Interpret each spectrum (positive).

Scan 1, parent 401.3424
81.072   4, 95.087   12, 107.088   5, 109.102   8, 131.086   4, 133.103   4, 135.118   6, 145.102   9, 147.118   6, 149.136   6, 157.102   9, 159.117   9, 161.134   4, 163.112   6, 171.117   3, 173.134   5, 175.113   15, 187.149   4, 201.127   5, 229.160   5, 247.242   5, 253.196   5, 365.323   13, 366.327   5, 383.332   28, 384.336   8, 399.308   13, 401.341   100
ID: [M+H]+ of C27H44O2; best candidate, uncertain: 7-Oxocholesterol, CC(C)CCCC(C)C1CCC2C3C(=O)C=C4CC(O)CCC4(C)C3CCC12C. Likely class: Steroids and steroid derivatives. Estimated probability 0.53. Eluted at 8.9 min.
Possible structures for C27H44O2 [M+H]+ (probability): 7-Oxocholesterol, CC(C)CCCC(C)C1CCC2C3C(=O)C=C4CC(O)CCC4(C)C3CCC12C 53% | alfacalcidol, C=C1C(=CC=C2CCCC3(C)C2CCC3C(C)CCCC(C)C)CC(O)CC1O 10% | C=C1CCC(O)CC1=CC(O)=C1CCCC2(C)C1CCC2C(C)CCCC(C)C 7% | CC(C)CCCC(C)C1CCC2C3C(=O)C=C4CCCC(O)C4(C)C3CCC12C 5% | C=C1CCC(O)(O)CC1=CC=C1CCCC2(C)C1CCC2C(C)CCCC(C)C 5% | not listed 20%
Peak formulas, by exact mass: 95.087: C7H11+ | 109.102: C8H13+ | 131.086: C10H11+ | 133.103: C10H13+ | 135.118: C10H15+ | 145.102: C11H13+ | 147.118: C11H15+ | 157.102: C12H13+ | 159.117: C12H15+ | 161.134: C12H17+ | 163.112: C11H15O+ | 171.117: C13H15+ | 173.134: C13H17+ | 175.113: C12H15O+ | 187.149: C14H19+ | 201.127: C14H17O+ | 229.160: C16H21O+ | 247.242: C18H31+ | 365.323: C27H41+ loss of 2 H2O | 383.332: C27H43O+ loss of H2O | 401.341: precursor

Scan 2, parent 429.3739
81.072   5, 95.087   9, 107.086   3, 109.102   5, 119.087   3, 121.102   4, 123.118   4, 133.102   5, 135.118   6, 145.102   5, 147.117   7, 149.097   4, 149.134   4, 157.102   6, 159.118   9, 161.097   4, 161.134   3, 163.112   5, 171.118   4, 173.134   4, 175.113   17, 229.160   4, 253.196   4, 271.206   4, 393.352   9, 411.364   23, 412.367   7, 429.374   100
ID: Likely formula C29H48O2 ([M+H]+, ion C29H49O2+). Likely class: Steroids and steroid derivatives. Estimated probability 0.90. Eluted at 9.4 min.
Possible structures for C29H48O2 [M+H]+ (probability): CCC(CCC(C)C1CCC2C3C(=O)C=C4CC(O)CCC4(C)C3CCC12C)C(C)C 30% | CCC(CCC(C)C1CCC2C3C(C=O)=C4CC(O)CCC4(C)C3CCC12C)C(C)C 8% | Stigmastane-3,6-dione, CCC(CCC(C)C1CCC2C3CC(=O)C4CC(=O)CCC4(C)C3CCC12C)C(C)C 5% | CCC(CCC(C)C1CCC2C3C(=O)C(=O)C4CCCCC4(C)C3CCC12C)C(C)C 3% | not listed 54%
Peak formulas, by exact mass: 81.072: C6H9+ | 95.087: C7H11+ | 107.086: C8H11+ | 109.102: C8H13+ | 119.087: C9H11+ | 121.102: C9H13+ | 123.118: C9H15+ | 133.102: C10H13+ | 135.118: C10H15+ | 145.102: C11H13+ | 147.117: C11H15+ | 149.097: C10H13O+ | 149.134: C11H17+ | 157.102: C12H13+ | 159.118: C12H15+ | 161.097: C11H13O+ | 161.134: C12H17+ | 163.112: C11H15O+ | 171.118: C13H15+ | 173.134: C13H17+ | 175.113: C12H15O+ | 229.160: C16H21O+ | 271.206: C19H27O+ | 393.352: C29H45+ loss of 2 H2O | 411.364: C29H47O+ loss of H2O | 429.374: precursor

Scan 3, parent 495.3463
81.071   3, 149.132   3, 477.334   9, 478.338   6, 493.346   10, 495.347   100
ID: Ion formula probably C30H48NaO4+. Estimated probability 0.71. Eluted at 8.8 min.
Peak formulas, by exact mass: 81.071: C6H9+ | 149.132: C11H17+ | 477.334: C30H46NaO3+ loss of H2O | 495.347: precursor

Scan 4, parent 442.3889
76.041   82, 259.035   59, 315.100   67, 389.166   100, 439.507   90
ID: Ion formula probably C26H52NO4+. A better scan would help confirm this. Some main peaks are unassigned, so the spectrum may be mixed. Eluted at 9.6 min.

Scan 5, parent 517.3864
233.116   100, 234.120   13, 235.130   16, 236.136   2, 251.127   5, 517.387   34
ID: Ion formula probably C30H54NaO5+. This ion alone may not settle the call. Estimated probability 0.73. Eluted at 9.7 min.
Peak formulas, by exact mass: 235.130: C12H20NaO3+ | 517.387: precursor

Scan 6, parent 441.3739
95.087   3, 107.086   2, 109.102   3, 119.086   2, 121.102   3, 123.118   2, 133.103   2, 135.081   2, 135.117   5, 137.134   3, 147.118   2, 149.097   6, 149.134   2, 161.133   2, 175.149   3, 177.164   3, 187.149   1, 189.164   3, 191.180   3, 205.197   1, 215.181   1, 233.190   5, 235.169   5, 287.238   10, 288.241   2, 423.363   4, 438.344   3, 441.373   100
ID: [M+H]+ of C30H48O2, probably 11-oxo-alpha-amyrin, CC1CCC2(C)CCC3(C)C(=CC(=O)C4C5(C)CCC(O)C(C)(C)C5CCC43C)C2C1C. Likely class: Prenol lipids. Estimated probability 0.73. Eluted at 9.0 min.
Possible structures for C30H48O2 [M+H]+ (probability): 11-oxo-alpha-amyrin, CC1CCC2(C)CCC3(C)C(=CC(=O)C4C5(C)CCC(O)C(C)(C)C5CCC43C)C2C1C 73% | 11-oxo-beta-amyrin, CC1(C)CCC2(C)CCC3(C)C(=CC(=O)C4C5(C)CCC(O)C(C)(C)C5CCC43C)C2C1 16% | not listed 11%
Peak formulas, by exact mass: 95.087: C7H11+ | 107.086: C8H11+ | 109.102: C8H13+ | 119.086: C9H11+ | 121.102: C9H13+ | 123.118: C9H15+ | 133.103: C10H13+ | 135.081: C9H11O+ | 135.117: C10H15+ | 137.134: C10H17+ | 147.118: C11H15+ | 149.097: C10H13O+ | 149.134: C11H17+ | 161.133: C12H17+ | 175.149: C13H19+ | 177.164: C13H21+ | 187.149: C14H19+ | 189.164: C14H21+ | 191.180: C14H23+ | 205.197: C15H25+ | 215.181: C16H23+ | 233.190: C16H25O+ | 235.169: C15H23O2+ | 287.238: C20H31O+ | 423.363: C30H47O+ loss of H2O | 441.373: precursor

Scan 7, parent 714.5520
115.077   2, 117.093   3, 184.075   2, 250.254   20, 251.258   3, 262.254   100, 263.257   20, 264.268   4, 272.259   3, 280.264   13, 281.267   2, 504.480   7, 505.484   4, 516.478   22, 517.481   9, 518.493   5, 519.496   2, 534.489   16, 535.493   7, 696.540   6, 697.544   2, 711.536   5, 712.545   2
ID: Tentatively the lipid HexCer 34:2;O3 (C40H75NO9, [M+H]+). Estimated probability 0.52. Eluted at 9.3 min.
Peak formulas, by exact mass: 250.254: C17H32N+ | 262.254: C18H32N+ | 264.268: C18H34N+ | 280.264: C18H34NO+ | 504.480: C33H62NO2+ | 516.478: C34H62NO2+ | 518.493: C34H64NO2+ | 534.489: C34H64NO3+ | 696.540: C40H74NO8+ loss of H2O

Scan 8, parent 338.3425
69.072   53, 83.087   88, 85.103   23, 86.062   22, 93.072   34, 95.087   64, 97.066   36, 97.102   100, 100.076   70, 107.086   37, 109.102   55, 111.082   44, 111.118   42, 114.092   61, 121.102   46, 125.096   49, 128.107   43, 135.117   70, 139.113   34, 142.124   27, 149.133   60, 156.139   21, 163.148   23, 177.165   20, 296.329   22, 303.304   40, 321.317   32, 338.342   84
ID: Likely formula C22H43NO ([M+H]+, ion C22H44NO+). Likely class: Fatty Acyls. Estimated probability 0.96. Eluted at 9.2 min.
Peak formulas, by exact mass: 69.072: C5H9+ | 83.087: C6H11+ | 85.103: C6H13+ | 86.062: C4H8NO+ | 95.087: C7H11+ | 97.066: C6H9O+ | 97.102: C7H13+ | 100.076: C5H10NO+ | 107.086: C8H11+ | 109.102: C8H13+ | 111.082: C7H11O+ | 111.118: C8H15+ | 114.092: C6H12NO+ | 121.102: C9H13+ | 125.096: C8H13O+ | 128.107: C7H14NO+ | 135.117: C10H15+ | 139.113: C9H15O+ | 142.124: C8H16NO+ | 149.133: C11H17+ | 156.139: C9H18NO+ | 163.148: C12H19+ | 177.165: C13H21+ | 296.329: C20H42N+ loss of C2H2O | 303.304: C22H39+ loss of H2O + NH3 | 321.317: C22H41O+ loss of NH3 | 338.342: precursor

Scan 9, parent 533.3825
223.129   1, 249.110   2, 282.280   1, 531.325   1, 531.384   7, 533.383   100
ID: Ion formula probably C30H54NaO6+. This ion alone may not settle the call. Eluted at 9.4 min.

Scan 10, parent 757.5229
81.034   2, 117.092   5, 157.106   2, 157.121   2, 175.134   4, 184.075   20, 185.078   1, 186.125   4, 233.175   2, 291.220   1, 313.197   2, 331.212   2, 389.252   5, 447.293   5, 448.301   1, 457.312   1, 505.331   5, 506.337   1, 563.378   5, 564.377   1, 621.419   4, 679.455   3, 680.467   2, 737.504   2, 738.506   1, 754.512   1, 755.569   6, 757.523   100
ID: Ion formula probably C42H75N2NaO6P+. This ion alone may not settle the call. Estimated probability 0.85. Eluted at 9.4 min.
Peak formulas, by exact mass: 81.034: C5H5O+ | 117.092: C6H13O2+ | 157.121: C9H17O2+ | 175.134: C9H19O3+ | 186.125: C11H17NNa+ | 447.293: C20H45N2NaO5P+ | 757.523: precursor

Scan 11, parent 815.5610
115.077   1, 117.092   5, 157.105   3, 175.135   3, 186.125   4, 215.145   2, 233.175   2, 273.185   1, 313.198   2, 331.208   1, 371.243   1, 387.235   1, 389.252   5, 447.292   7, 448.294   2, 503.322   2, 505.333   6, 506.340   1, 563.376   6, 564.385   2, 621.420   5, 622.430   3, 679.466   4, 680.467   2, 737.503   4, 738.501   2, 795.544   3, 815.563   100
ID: Ion formula probably C46H81NaO8P+. This ion alone may not settle the call. Estimated probability 0.68. Eluted at 9.8 min.
Peak formulas, by exact mass: 115.077: C6H11O2+ | 117.092: C6H13O2+ | 215.145: C15H19O+ | 233.175: C12H25O4+ | 503.322: C28H49NaO4P+ | 815.563: precursor

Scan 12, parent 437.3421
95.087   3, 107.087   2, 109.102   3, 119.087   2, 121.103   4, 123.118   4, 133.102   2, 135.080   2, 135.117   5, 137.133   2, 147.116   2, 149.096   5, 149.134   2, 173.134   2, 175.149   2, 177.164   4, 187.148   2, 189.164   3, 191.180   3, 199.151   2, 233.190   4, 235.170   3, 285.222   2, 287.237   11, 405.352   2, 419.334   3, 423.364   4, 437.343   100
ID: Ion formula probably C30H45O2+. A better scan would help confirm this. Estimated probability 0.86. Eluted at 8.9 min.
Peak formulas, by exact mass: 95.087: C7H11+ | 107.087: C8H11+ | 109.102: C8H13+ | 119.087: C9H11+ | 121.103: C9H13+ | 123.118: C9H15+ | 133.102: C10H13+ | 135.080: C9H11O+ | 135.117: C10H15+ | 137.133: C10H17+ | 147.116: C11H15+ | 149.096: C10H13O+ | 149.134: C11H17+ | 173.134: C13H17+ | 175.149: C13H19+ | 177.164: C13H21+ | 187.148: C14H19+ | 189.164: C14H21+ | 191.180: C14H23+ | 233.190: C16H25O+ | 235.170: C15H23O2+ | 285.222: C20H29O+ | 287.237: C20H31O+ | 419.334: C30H43O+ loss of H2O | 437.343: precursor

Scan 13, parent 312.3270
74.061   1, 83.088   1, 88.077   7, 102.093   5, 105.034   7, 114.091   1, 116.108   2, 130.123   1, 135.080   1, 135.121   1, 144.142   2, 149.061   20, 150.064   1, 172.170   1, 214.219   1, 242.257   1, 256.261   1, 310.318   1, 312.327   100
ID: Likely formula C20H41NO ([M+H]+, ion C20H42NO+). Eluted at 9.2 min.

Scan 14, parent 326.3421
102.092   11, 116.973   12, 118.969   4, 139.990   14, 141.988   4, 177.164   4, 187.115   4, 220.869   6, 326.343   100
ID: Ion formula probably C21H44NO+. A better scan would help confirm this. Eluted at 9.5 min.

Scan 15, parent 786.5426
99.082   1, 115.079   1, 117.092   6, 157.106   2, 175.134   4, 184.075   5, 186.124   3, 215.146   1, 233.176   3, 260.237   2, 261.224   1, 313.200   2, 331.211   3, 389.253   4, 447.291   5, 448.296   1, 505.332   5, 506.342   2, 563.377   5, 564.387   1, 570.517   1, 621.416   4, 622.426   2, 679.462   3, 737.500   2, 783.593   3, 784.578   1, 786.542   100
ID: Probably PC O-36:6, C44H78NO7P, as [M+Na]+. This ion alone may not settle the call. Estimated probability 0.72. Eluted at 9.6 min.
Peak formulas, by exact mass: 99.082: C6H11O+ | 117.092: C6H13O2+ | 175.134: C9H19O3+ | 186.124: C11H17NNa+ | 215.146: C15H19O+ | 233.176: C12H25O4+ | 261.224: C18H29O+ | 786.542: precursor

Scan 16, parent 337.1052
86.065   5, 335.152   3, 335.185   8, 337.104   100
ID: Ion formula probably C18H18NaO5+. A better scan would help confirm this. Eluted at 9.6 min.

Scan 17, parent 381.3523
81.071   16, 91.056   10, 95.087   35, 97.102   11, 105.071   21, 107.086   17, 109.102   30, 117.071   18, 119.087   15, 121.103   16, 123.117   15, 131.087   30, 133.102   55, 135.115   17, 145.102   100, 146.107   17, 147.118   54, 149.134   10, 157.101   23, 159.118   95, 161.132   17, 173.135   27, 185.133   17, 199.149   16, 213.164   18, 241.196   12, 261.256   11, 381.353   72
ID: Likely formula C28H48O2 ([M+H-2H2O]+, ion C28H45+). Estimated probability 0.72. Eluted at 9.0 min.
Peak formulas, by exact mass: 81.071: C6H9+ | 91.056: C7H7+ | 95.087: C7H11+ | 97.102: C7H13+ | 105.071: C8H9+ | 107.086: C8H11+ | 109.102: C8H13+ | 117.071: C9H9+ | 119.087: C9H11+ | 121.103: C9H13+ | 123.117: C9H15+ | 131.087: C10H11+ | 133.102: C10H13+ | 145.102: C11H13+ | 147.118: C11H15+ | 149.134: C11H17+ | 157.101: C12H13+ | 159.118: C12H15+ | 161.132: C12H17+ | 173.135: C13H17+ | 185.133: C14H17+ | 199.149: C15H19+ | 213.164: C16H21+ | 241.196: C18H25+ | 261.256: C19H33+ | 381.353: precursor

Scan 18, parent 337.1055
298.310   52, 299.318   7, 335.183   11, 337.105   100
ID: Ion formula probably C18H18NaO5+. A better scan would help confirm this. Eluted at 9.1 min.

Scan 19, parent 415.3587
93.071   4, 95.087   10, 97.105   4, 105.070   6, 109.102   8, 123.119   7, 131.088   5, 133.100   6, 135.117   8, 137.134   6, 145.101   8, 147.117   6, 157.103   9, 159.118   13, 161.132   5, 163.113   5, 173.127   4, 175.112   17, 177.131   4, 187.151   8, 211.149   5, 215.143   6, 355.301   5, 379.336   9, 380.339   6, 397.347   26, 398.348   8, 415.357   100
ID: Ion formula probably C28H47O2+. Estimated probability 0.88. Eluted at 9.2 min.
Possible structures for C28H46O2 [M+H]+ (probability): CC(C)C(C)CCC(C)C1CCC2C3C(C=O)=C4CC(O)CCC4(C)C3CCC12C 20% | CCC(CCCC1CCC2C3C(=O)C=C4CC(O)CCC4(C)C3CCC12C)C(C)C 9% | CC(CCCC(C)(C)C)C1CCC2C3C(=O)C=C4CC(O)CCC4(C)C3CCC12C 9% | 7-Ketocampesterol, CC(C)C(C)CCC(C)C1CCC2C3C(=O)C=C4CC(O)CCC4(C)C3CCC12C 6% | C=C1C(=CC=C2CCCC3(C)C2CCC3C(C)CCC(C)C(C)C)CC(O)CC1O 5% | not listed 51%
Peak formulas, by exact mass: 93.071: C7H9+ | 95.087: C7H11+ | 105.070: C8H9+ | 109.102: C8H13+ | 133.100: C10H13+ | 135.117: C10H15+ | 137.134: C10H17+ | 145.101: C11H13+ | 147.117: C11H15+ | 157.103: C12H13+ | 159.118: C12H15+ | 161.132: C12H17+ | 163.113: C11H15O+ | 175.112: C12H15O+ | 211.149: C16H19+ | 215.143: C15H19O+ | 355.301: C25H39O+ loss of C3H8O | 379.336: C28H43+ loss of 2 H2O | 397.347: C28H45O+ loss of H2O | 415.357: precursor

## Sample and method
Organism: Homo sapiens
MS platform: maXis
Preparation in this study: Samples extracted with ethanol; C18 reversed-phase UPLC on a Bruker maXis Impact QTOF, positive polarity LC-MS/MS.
Method: C18 RP-UPLC maXis Impact positive mode
Clinical group: healthy late preterm infant
Material: feces
